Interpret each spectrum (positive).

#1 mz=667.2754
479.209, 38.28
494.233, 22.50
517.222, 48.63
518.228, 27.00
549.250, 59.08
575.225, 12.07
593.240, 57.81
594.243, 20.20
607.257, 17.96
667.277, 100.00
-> Tentative composition C37H39N4O8+. The call may need more than this one scan. Estimated probability 0.55. RT 26.0 min.
Assigned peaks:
- 667.277 C37H39N4O8+ (precursor)
- 593.240 C34H33N4O6+ loss of C3H6O2
- 575.225 C34H31N4O5+ loss of C3H8O3
- 549.250 C33H33N4O4+
- 494.233 C32H32NO4+

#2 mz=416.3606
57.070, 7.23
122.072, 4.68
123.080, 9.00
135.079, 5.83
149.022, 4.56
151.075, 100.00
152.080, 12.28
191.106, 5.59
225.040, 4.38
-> By mass alone: 123.080 C8H11O+, 57.070 C4H9+. Formula: undetermined. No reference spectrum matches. RT 25.0 min.

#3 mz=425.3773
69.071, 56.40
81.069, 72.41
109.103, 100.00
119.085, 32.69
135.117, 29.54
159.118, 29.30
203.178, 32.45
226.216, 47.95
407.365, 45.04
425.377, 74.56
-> The ion is C30H49O+. RT 26.7 min.

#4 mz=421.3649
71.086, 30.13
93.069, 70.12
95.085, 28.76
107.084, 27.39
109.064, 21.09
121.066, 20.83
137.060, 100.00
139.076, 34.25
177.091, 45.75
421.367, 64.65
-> Ion C27H49O3+, likely [M+H]+ of C27H48O3; structure open. This scan alone may not settle the call. Estimated probability 0.82. RT 25.7 min.
Candidates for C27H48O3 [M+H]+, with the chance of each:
- 38% Cholestane-3,5,6-triol, CC(C)CCCC(C)C1CCC2C3CC(O)C4(O)CC(O)CCC4(C)C3CCC12C
- 4% CC(C)CCCC(C)C1CCC2C(CCO)C(C3(C)CCC(O)CC3=O)CCC12C
- 4% CC(C)CCCC(C)C1CCC2C3CCC4(O)C(O)C(O)CCC4(C)C3CCC12C
- 3% CC(C)CCCC(C)C1CCC2C3CCC4(OO)CC(O)CCC4(C)C3CCC12C
- 51% none of these
Assigned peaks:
- 421.367 C27H49O3+ (precursor)
- 177.091 C11H13O2+
- 137.060 C8H9O2+
- 109.064 C7H9O+
- 95.085 C7H11+
- 93.069 C7H9+
- 71.086 C5H11+

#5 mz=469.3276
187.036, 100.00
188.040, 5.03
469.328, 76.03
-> Tentative composition C30H45O4+. This scan alone may not settle the call. Much of the strong signal is not assigned to this ion. RT 25.5 min.

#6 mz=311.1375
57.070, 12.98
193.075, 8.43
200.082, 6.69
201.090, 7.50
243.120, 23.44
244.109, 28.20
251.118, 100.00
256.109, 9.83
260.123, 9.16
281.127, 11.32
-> Tentatively Orantinib, Cc1[nH]c(C=C2C(O)=Nc3ccccc32)c(C)c1CCC(=O)O or a related isomer (C18H18N2O3, [M+H]+). Estimated probability 0.61. RT 26.2 min.
Candidates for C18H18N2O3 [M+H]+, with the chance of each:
- 48% Orantinib, Cc1[nH]c(C=C2C(O)=Nc3ccccc32)c(C)c1CCC(=O)O
- 52% none of these
Assigned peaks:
- 281.127 C17H17N2O2+ loss of CH2O
- 251.118 C16H15N2O+ loss of C2H4O2
- 244.109 C15H16O3+•
- 201.090 C13H13O2+
- 193.075 C13H9N2+
- 57.070 C4H9+

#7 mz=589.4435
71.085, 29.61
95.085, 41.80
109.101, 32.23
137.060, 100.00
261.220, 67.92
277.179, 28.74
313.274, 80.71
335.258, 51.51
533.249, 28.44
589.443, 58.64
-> Tentative composition C36H61O6+. This scan alone may not settle the call. Estimated probability 0.82. RT 25.7 min.
Assigned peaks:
- 589.443 C36H61O6+ (precursor)
- 335.258 C21H35O3+
- 313.274 C19H37O3+
- 277.179 C17H25O3+
- 261.220 C18H29O+
- 137.060 C8H9O2+
- 109.101 C8H13+
- 95.085 C7H11+
- 71.085 C5H11+

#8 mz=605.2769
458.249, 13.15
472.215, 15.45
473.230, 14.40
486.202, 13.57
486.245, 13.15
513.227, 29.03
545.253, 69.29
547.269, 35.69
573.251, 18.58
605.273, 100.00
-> Neutral losses: CH4O to 573.251. Formula: undetermined. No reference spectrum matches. RT 26.5 min.

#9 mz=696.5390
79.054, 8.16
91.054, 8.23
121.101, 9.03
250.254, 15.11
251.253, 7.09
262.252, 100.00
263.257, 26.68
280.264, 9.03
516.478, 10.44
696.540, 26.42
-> Ion C40H74NO8+, likely [M+H]+ of C40H73NO8; structure open. This scan alone may not settle the call. Estimated probability 0.79. RT 26.2 min.
Assigned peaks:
- 696.540 C40H74NO8+ (precursor)
- 516.478 C34H62NO2+
- 280.264 C18H34NO+
- 262.252 C18H32N+
- 121.101 C9H13+
- 91.054 C7H7+
- 79.054 C6H7+

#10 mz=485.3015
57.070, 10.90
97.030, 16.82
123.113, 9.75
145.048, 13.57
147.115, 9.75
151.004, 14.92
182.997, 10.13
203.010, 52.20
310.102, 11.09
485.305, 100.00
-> By mass alone: 57.070 C4H9+. Formula: undetermined. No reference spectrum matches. RT 25.5 min.

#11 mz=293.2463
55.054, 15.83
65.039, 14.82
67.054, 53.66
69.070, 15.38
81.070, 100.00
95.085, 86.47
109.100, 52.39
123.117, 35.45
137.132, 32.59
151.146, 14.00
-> A weak lead: FA 18:3 methyl ester, C19H32O2, [M+H]+. Estimated probability 0.57. RT 26.1 min.
Assigned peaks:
- 137.132 C10H17+
- 123.117 C9H15+
- 109.100 C8H13+
- 95.085 C7H11+
- 81.070 C6H9+
- 69.070 C5H9+
- 67.054 C5H7+
- 65.039 C5H5+
- 55.054 C4H7+

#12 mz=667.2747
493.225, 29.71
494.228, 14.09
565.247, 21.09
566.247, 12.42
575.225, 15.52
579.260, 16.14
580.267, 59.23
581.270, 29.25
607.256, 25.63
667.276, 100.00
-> Neutral losses: C2H4O2 to 607.256. Formula: undetermined. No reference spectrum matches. RT 25.4 min.

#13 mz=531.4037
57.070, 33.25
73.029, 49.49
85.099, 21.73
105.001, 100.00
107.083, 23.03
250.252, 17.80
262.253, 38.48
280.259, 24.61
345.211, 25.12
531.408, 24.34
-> Tentative composition C33H55O5+. Much of the strong signal is not assigned to this ion. RT 26.1 min.

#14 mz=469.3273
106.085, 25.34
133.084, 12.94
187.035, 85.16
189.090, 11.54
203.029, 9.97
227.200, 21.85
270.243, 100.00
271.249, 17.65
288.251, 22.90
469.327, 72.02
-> Tentative composition C28H46NaO4+. This ion alone may not settle the call. RT 26.2 min.

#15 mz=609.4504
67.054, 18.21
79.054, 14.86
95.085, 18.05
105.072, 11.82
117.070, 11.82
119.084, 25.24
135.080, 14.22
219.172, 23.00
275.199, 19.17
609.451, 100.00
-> Tentative composition C39H61O5+. This scan alone may not settle the call. RT 26.4 min.

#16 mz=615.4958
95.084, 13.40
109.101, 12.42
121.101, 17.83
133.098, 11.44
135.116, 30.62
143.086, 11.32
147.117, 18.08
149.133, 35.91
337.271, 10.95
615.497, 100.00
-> Tentative composition C39H67O5+. RT 26.4 min.

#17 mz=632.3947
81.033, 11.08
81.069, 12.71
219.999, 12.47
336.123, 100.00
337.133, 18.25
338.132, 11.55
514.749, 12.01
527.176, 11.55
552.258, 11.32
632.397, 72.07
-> By mass alone: 81.069 C6H9+, 81.033 C5H5O+. Formula: undetermined. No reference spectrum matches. RT 26.0 min.

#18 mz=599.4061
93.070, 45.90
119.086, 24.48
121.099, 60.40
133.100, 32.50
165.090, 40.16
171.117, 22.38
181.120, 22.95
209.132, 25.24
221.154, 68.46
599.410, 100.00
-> Tentative composition C40H55O4+. This scan alone may not settle the call. Estimated probability 0.75. RT 25.0 min.
Assigned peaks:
- 599.410 C40H55O4+ (precursor)
- 221.154 C14H21O2+
- 209.132 C16H17+
- 171.117 C13H15+
- 165.090 C10H13O2+
- 133.100 C10H13+
- 119.086 C9H11+
- 93.070 C7H9+

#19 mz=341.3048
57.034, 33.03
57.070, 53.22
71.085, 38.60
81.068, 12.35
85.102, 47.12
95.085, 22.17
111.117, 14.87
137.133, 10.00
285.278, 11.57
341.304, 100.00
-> Probably MG 18:0, C21H42O4, as [M+H-H2O]+. Estimated probability 0.76. RT 26.3 min.
Assigned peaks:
- 341.304 C21H41O3+ (precursor)
- 285.278 C18H37O2+ loss of C3H4O
- 137.133 C10H17+
- 111.117 C8H15+
- 95.085 C7H11+
- 71.085 C5H11+
- 57.070 C4H9+
- 57.034 C3H5O+

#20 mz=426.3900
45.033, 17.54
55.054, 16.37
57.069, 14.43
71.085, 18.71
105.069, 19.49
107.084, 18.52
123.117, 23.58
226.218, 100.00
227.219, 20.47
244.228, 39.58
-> Tentative composition C26H52NO3+. This scan alone may not settle the call. RT 26.4 min.

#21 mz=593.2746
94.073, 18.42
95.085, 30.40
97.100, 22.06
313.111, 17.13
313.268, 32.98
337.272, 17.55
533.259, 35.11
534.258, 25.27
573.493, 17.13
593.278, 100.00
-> By mass alone: 97.100 C7H13+, 95.085 C7H11+. Formula: undetermined. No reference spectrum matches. RT 26.0 min.

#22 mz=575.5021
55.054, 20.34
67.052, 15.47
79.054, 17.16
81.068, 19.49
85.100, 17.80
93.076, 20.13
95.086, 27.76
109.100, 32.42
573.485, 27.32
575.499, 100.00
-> The ion is C37H67O4+. RT 26.3 min.

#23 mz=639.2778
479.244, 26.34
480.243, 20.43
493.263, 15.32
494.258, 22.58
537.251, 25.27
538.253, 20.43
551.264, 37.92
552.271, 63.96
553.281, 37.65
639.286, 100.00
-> Formula: undetermined. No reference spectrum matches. RT 25.2 min.

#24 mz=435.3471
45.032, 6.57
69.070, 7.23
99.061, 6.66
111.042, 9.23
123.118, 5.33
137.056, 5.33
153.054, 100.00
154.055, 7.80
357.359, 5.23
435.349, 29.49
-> Tentative composition C27H47O4+. Estimated probability 0.81. RT 25.8 min.
Assigned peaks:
- 435.349 C27H47O4+ (precursor)
- 153.054 C8H9O3+
- 69.070 C5H9+
- 45.032 C2H5O+

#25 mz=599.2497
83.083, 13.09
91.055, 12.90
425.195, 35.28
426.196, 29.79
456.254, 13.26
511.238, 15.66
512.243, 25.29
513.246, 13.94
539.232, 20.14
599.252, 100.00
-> Formula: undetermined. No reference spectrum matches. RT 26.1 min.

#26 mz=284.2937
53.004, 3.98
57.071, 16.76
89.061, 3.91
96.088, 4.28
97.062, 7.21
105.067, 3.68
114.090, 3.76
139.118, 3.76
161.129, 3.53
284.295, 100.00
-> Tentative composition C18H38NO+. RT 25.9 min.

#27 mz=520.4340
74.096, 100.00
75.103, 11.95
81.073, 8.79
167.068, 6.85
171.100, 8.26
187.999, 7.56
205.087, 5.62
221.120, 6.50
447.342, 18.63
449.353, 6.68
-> Tentative composition C32H58NO4+. This scan alone may not settle the call. Estimated probability 0.79. RT 25.6 min.
Assigned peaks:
- 74.096 C4H12N+

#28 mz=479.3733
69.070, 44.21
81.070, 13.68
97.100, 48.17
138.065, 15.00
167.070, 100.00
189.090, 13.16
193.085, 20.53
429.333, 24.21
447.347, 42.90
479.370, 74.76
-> Neutral losses: CH4O to 447.347. By mass alone: 138.065 C6H8N3O+, 81.070 C6H9+, 69.070 C5H9+. Formula: undetermined. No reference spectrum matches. RT 25.8 min.

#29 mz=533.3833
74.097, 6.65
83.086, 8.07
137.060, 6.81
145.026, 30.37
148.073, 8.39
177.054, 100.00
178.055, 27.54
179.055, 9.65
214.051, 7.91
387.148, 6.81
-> Tentative composition C32H53O6+. Estimated probability 0.77. RT 25.0 min.
Candidates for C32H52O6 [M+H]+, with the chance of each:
- 38% COc1cc(C=CC(=O)OCCCCCCCCCCCCCCCCCCCCCC(=O)O)ccc1O
- 62% none of these
Assigned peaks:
- 179.055 C6H11O6+
- 177.054 C10H9O3+
- 137.060 C8H9O2+
- 83.086 C6H11+

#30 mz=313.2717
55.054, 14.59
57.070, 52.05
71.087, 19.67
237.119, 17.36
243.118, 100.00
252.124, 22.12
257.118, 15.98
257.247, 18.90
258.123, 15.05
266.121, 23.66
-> The ion is C19H37O3+. This scan alone may not settle the call. Much of the strong signal is not assigned to this ion. RT 26.3 min.

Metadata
Species: Nepenthes x ventrata
MS platform: Bruker Daltonics maXis series
Treatment: untreated (no prey)
Time: 72 h
Method: concentrated injection, positive mode
Extract: polar (methanol buffer)
Material: leaf blade
Title: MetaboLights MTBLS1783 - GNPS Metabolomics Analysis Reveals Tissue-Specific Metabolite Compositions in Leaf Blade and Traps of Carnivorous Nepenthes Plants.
